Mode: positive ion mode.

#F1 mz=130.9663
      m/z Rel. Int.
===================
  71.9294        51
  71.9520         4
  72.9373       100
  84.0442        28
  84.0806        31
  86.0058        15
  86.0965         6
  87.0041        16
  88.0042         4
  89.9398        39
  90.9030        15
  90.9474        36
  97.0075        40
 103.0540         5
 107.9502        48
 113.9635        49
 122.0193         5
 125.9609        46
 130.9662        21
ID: Reads as inorganic or metal-containing ion. Confidence 0.80. Observed at 135 s.

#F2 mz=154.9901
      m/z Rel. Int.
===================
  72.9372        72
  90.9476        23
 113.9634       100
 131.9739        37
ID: Reads as inorganic or metal-containing ion. Confidence 0.80. Observed at 129 s.

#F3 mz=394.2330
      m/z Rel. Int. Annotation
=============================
  72.0809        34 C4H10N+
  86.0963       100 C5H12N+
 182.0815         9 C9H12NO3+
 185.1644        76 C10H21N2O+
 213.1590        26 C11H21N2O2+
ID: [M+H]+ of C20H31N3O5; a weak lead is Leu-Val-Tyr, CC(C)CC(N)C(=O)NC(C(=O)NC(Cc1ccc(O)cc1)C(=O)O)C(C)C or something close to it. Class: Polypeptides. Confidence 0.52. Observed at 143 s.
Ranked candidates for C20H31N3O5 [M+H]+: 0.41 Leu-Val-Tyr, CC(C)CC(N)C(=O)NC(C(=O)NC(Cc1ccc(O)cc1)C(=O)O)C(C)C | 0.12 Ile-Val-Tyr, CCC(C)C(N)C(=O)NC(C(=O)NC(Cc1ccc(O)cc1)C(=O)O)C(C)C | 0.47 something else

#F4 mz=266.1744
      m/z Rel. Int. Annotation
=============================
 127.9331         2
 166.1222         7 C10H16NO+
 176.1431         2 C12H18N+ (loss of C3H6O3)
 179.1347         2
 204.1380        14 C13H18NO+ (loss of C2H6O2)
 266.1742       100 precursor
ID: C15H24NO3+; most likely C15H23NO3 as [M+H]+. No structure assigned. Confidence 0.85. Observed at 140 s.

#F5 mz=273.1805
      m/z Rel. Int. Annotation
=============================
  53.9764         2
  91.9117         2
 125.0688         2
 157.1004         2 C12H13+
 182.1537         3 C11H20NO+ (loss of C2H5NO3)
 193.1221         3 C12H17O2+ (loss of CH8N2O2)
 209.1073         7
 210.1477         8 C12H20NO2+ (loss of CH5NO2)
 211.1315         4
 219.1485        12 C13H19N2O+ (loss of 3 H2O)
 220.1326         2 C13H18NO2+ (loss of 2 H2O + NH3)
 237.1591         7 C13H21N2O2+ (loss of 2 H2O)
 238.1428         3 C13H20NO3+ (loss of H2O + NH3)
 246.0488         3
 255.1124         8
 255.1700        19 C13H23N2O3+ (loss of H2O)
 273.1801       100 precursor
ID: Best ion formula, uncertain: C13H25N2O4+. Confidence 0.50. Observed at 144 s.

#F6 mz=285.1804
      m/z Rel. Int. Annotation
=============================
  54.0075         2
 101.0595        15 C5H9O2+
 108.0806         4 C7H10N+
 150.0921         3 C9H12NO+
 168.1017        14 C9H14NO2+
 188.0675         3
 285.1803       100 precursor
ID: Best ion formula, uncertain: C14H25N2O4+. This spectrum alone may not be enough to confirm it. Confidence 0.63. Observed at 138 s.

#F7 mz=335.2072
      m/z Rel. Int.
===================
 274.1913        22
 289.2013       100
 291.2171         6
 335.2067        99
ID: Neutral losses: CH2O2 to 289.2013. Ranked ion formulas (unconfirmed): C17H27N4O3+, score 0.88. The first would be C17H26N4O3 as [M+H]+. If C17H27N4O3+: fragments: 291.2171 C16H27N4O+, 289.2013 C16H25N4O+, 274.1913 C16H24N3O+. Observed at 139 s.

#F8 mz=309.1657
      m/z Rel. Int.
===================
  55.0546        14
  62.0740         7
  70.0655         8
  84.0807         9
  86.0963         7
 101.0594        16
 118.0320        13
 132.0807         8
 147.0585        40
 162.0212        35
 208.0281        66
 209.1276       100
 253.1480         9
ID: Best ion formula, uncertain: C12H25N2O7+. This spectrum alone may not be enough to confirm it. Observed at 142 s.

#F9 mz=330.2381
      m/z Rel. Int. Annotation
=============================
  70.0653         8  C4H8N+
  72.0809        53 C4H10N+
  77.0316         6
  84.0807         9 C5H10N+
  86.0962       100 C5H12N+
 119.0855         7  C9H11+
 185.1640        74 C10H21N2O+
 213.1590        12 C11H21N2O2+
ID: C16H32N3O4+; most likely C16H31N3O4 as [M+H]+. No structure assigned. Confidence 0.98. Observed at 140 s.
Ranked candidates for C16H31N3O4 [M+H]+: 0.11 Leu-Val-Val, CC(C)CC(N)C(=O)NC(C(=O)NC(C(=O)O)C(C)C)C(C)C | 0.05 Ile-Val-Val, CCC(C)C(N)C(=O)NC(C(=O)NC(C(=O)O)C(C)C)C(C)C | 0.05 Val-Ile-Val, CCC(C)C(NC(=O)C(N)C(C)C)C(=O)NC(C(=O)O)C(C)C | 0.03 Val-Leu-Val, CC(C)CC(NC(=O)C(N)C(C)C)C(=O)NC(C(=O)O)C(C)C | 0.76 something else

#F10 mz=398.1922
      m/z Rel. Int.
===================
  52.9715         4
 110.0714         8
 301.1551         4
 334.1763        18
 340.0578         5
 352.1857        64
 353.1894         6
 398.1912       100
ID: Best ion formula, uncertain: C16H33NO8P+. This scan alone may not settle the call. Observed at 133 s.

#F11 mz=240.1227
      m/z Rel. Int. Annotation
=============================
 126.0546        27 C6H8NO2+
 133.1264         4
 181.0462         5
 194.1169        37 C11H16NO2+ (loss of CH2O2)
 214.8508         4
 240.1219       100 precursor
ID: C12H18NO4+; most likely C12H17NO4 as [M+H]+. No structure assigned. Confidence 0.75. Observed at 144 s.

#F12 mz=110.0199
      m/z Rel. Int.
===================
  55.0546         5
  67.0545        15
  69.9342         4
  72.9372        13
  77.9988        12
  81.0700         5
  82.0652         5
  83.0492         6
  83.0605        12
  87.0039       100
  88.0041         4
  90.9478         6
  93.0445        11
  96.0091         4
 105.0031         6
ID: Reads as magnesium adduct ion (MgC2H4N3O+). This scan alone may not settle the call. Confidence 0.89. Observed at 137 s.

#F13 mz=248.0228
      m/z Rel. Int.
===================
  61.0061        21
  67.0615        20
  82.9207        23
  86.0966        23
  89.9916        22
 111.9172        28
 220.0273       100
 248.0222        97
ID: Reads as calcium adduct ion (CaC10H10NO4+). This scan alone may not settle the call. Confidence 0.80. Observed at 139 s.

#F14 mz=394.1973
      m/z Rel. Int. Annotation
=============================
  54.9488         5
  64.9341         5
  86.0964        95 C5H12N+
 120.0804       100 C8H10N+
 147.9621         5
 163.8719         5
 165.1807         5
 233.1654        39 C14H21N2O+
 234.1666         5
 261.1603         7 C15H21N2O2+
 281.1118         8 C13H17N2O5+
 300.8433         5
 312.1418         7
 335.0518         6
ID: [M+H]+ of C19H27N3O6; a weak lead is Ile-Phe-Asp, CCC(C)C(N)C(=O)NC(Cc1ccccc1)C(=O)NC(CC(=O)O)C(=O)O or something close to it. Class: Carboxylic acids and derivatives. Confidence 0.50. Observed at 131 s.
Ranked candidates for C19H27N3O6 [M+H]+: 0.50 Ile-Phe-Asp, CCC(C)C(N)C(=O)NC(Cc1ccccc1)C(=O)NC(CC(=O)O)C(=O)O | 0.09 Leu-Phe-Asp, CC(C)CC(N)C(=O)NC(Cc1ccccc1)C(=O)NC(CC(=O)O)C(=O)O | 0.41 something else

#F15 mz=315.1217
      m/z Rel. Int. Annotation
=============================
  70.0652         6
 123.0439       100 C7H7O2+
 137.0594        17 C8H9O2+
 149.0597         5 C9H9O2+
 175.0741         7 C11H11O2+
 267.0646         5 C16H11O4+ (loss of C2H8O)
 297.1113        36 C18H17O4+ (loss of H2O)
ID: C18H19O5+; most likely C18H18O5 as [M+H]+. No structure assigned. Confidence 0.74. Observed at 145 s.

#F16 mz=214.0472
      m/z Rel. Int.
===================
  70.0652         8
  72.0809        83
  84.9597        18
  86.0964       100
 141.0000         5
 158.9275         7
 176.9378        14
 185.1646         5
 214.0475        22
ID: Best ion formula, uncertain: C10H9NNaO3+. Another ion of the same compound would help confirm this. Some main peaks are unassigned, so the spectrum may be mixed. Observed at 139 s.

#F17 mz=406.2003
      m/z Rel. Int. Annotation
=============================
  84.0807        32 C5H10N+
 132.0838       100 C6H14NS+
 406.1985        10 precursor
ID: Best ion formula, uncertain: C17H32N3O6S+. Confidence 0.63. Observed at 138 s.
Ranked candidates for C17H31N3O6S [M+H]+: 0.11 CSCCC(C(=O)NC(CCC(=O)O)C(=O)NC(C(=O)O)C(C)C)N(C)C (in silico) | 0.89 something else

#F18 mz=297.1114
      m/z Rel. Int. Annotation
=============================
 123.0437       100 C7H7O2+
 129.1094         8
 137.0593        22 C8H9O2+
 279.0991        15
 297.1102        74 precursor
ID: Best ion formula, uncertain: C18H17O4+. Confidence 0.88. Observed at 144 s.

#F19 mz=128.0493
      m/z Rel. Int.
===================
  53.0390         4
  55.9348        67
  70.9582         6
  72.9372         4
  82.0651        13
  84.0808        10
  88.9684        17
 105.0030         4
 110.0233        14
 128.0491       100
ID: Ion formula C9H6N+; adduct and structure open. Another ion of the same compound would help confirm this. Observed at 138 s.

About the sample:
Species: Mus musculus
MS platform: Q Exactive
Study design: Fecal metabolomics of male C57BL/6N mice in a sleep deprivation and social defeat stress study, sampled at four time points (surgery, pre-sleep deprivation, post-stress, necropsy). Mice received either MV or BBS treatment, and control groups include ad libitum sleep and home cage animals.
Sample: material: stool; time: post stress; latitude and longitude as deposited: 42.06 N, 87.67 W; method: C18 reverse phase, positive mode, Q Exactive; sleep: ad libitum; extract: methanol-water (1:1); treatment: MV; strain: C57BL/6N
Study: ONR Primary - Stool
Repository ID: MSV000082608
